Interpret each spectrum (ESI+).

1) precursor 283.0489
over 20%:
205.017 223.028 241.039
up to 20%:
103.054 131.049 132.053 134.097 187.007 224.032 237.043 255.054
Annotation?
Likely metal adduct ion. It comes off at 523 s.

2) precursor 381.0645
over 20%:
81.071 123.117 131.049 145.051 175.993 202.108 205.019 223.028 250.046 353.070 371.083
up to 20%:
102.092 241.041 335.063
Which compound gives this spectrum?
Losses from the precursor: CO to 353.070. Fragments with one fitting formula: 123.117 C9H15+, 81.071 C6H9+. No confident formula. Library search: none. It comes off at 525 s.

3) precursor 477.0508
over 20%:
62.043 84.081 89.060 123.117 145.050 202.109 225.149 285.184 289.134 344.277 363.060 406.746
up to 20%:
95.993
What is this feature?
Fragments with one fitting formula: 123.117 C9H15+, 84.081 C5H10N+. No confident formula. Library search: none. It comes off at 525 s.

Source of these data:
Instrument: Thermo Fusion
Material: metabolite standards
Run type: standard
Data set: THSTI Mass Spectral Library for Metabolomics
Keywords: metabolomics, standards
MassIVE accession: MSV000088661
